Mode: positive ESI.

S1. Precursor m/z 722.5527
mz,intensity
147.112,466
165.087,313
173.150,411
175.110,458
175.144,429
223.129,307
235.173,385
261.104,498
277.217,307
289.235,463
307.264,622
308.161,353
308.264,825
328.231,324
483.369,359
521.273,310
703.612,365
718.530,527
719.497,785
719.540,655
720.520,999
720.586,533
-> Ion formula probably C40H77NNaO8+. This ion alone may not settle the call. Much of the strong signal is not assigned to this ion. Retention 656 s.

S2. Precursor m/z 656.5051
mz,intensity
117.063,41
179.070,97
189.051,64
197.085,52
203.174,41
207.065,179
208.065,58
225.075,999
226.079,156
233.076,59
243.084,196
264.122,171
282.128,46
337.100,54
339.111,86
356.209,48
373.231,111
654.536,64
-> Ion formula probably C37H70NO8+. The call may need more than this one scan. (p = 0.56). Retention 672 s.
Peaks:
- 264.122 = C14H18NO4+
- 225.075 = C11H13O5+
- 207.065 = C11H11O4+
- 179.070 = C10H11O3+

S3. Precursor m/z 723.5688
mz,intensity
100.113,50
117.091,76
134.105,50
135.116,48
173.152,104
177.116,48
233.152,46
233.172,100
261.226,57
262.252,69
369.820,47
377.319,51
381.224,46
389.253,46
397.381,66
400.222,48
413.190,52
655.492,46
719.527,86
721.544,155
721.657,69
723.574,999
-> Fragments with one fitting formula: 135.116 C10H15+, 117.091 C6H13O2+. Retention 659 s.

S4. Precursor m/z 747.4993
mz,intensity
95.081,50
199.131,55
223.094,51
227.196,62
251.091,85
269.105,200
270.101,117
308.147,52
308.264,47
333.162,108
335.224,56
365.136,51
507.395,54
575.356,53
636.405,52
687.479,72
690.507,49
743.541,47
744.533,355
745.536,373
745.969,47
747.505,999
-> Precursor loses C2H4O2 to 687.479. Retention 664 s.

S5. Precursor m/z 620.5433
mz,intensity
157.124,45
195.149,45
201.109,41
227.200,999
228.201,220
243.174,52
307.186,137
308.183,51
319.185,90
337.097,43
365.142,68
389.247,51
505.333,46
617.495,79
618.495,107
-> [M+NH4]+ of C35H70O7; a weak lead is CCCCCCCCCCCCCOCCOCCOCCOCCOCCOC(=O)CCCCCCCCCCC or something close to it. This scan alone may not settle the call. (p = 0.54). Retention 681 s.
Peaks:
- 243.174 = C17H23O+
- 227.200 = C14H27O2+
Chance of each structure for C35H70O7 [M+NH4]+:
- CCCCCCCCCCCCCOCCOCCOCCOCCOCCOC(=O)CCCCCCCCCCC (0.54)
- none of these (0.46)

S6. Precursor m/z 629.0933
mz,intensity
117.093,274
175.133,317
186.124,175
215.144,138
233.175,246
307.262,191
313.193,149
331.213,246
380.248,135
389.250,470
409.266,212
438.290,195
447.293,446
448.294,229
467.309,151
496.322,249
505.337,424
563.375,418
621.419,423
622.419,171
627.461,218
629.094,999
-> Not annotated. Retention 669 s.

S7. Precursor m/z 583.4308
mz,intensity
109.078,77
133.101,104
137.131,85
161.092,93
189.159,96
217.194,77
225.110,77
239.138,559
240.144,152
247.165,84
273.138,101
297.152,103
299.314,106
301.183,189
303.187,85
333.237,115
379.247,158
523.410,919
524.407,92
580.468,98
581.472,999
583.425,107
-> Precursor loses C2H4O2 to 523.410. Fragments with one fitting formula: 133.101 C10H13+. Retention 681 s.

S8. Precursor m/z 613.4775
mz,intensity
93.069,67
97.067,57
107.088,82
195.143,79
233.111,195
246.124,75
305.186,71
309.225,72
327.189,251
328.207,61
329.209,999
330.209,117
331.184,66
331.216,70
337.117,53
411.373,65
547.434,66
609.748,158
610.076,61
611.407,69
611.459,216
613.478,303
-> Ranked ion formulas (unconfirmed): C34H65N2O7+ (67% of fragment height). Fragments with one fitting formula: 93.069 C7H9+. Retention 658 s.

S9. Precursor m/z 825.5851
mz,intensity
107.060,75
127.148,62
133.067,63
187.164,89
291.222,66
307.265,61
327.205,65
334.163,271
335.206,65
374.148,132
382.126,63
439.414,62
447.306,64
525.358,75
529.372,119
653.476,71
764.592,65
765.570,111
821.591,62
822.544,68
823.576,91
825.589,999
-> Fragments with one fitting formula: 127.148 C9H19+, 107.060 C6H7N2+. Retention 652 s.

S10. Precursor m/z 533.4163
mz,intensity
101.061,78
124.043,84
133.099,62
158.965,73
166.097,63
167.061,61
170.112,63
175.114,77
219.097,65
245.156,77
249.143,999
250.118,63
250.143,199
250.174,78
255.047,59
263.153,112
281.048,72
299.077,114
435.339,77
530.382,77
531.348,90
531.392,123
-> Ion formula C31H58NaO5+; adduct and structure open. This ion alone may not settle the call. Much of the strong signal is not assigned to this ion. Retention 676 s.

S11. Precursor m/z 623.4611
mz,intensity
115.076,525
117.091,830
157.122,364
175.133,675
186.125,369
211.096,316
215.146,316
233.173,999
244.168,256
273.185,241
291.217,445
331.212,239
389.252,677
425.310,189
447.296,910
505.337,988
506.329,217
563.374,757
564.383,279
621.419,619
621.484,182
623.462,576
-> Ion formula probably C38H64NaO5+. This ion alone may not settle the call. Much of the strong signal is not assigned to this ion. Retention 668 s.

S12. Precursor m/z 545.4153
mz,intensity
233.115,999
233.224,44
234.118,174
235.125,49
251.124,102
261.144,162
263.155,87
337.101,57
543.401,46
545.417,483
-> Ion C32H58NaO5+, likely [M+Na]+ of C32H58O5; structure open. This scan alone may not settle the call. (p = 0.77). Retention 656 s.
Peaks:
- 545.417 = C32H58NaO5+ precursor
- 261.144 = C14H22NaO3+
- 251.124 = C12H20NaO4+
- 233.115 = C12H18NaO3+

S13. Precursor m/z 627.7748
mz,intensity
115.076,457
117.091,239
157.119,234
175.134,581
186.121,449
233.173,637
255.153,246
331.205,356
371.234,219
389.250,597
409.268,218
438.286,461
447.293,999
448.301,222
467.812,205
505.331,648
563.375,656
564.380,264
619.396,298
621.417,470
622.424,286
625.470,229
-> Fragments with one fitting formula: 117.091 C6H13O2+, 115.076 C6H11O2+. Retention 665 s.

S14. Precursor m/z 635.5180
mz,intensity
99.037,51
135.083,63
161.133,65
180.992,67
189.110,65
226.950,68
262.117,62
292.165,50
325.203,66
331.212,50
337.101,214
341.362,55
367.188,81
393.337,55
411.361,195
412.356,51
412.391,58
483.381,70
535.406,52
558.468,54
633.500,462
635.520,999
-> Fragments with one fitting formula: 161.133 C12H17+. Retention 675 s.

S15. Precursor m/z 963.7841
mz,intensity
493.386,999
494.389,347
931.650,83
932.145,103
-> Ion formula probably C56H108NaO10+. This ion alone may not settle the call. (p = 0.58). Retention 673 s.

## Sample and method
Sample origin: Homo sapiens
MS platform: maXis
Study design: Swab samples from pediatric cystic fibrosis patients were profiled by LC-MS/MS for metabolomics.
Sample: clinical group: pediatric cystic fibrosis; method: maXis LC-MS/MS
Project: Pediatric CF samples
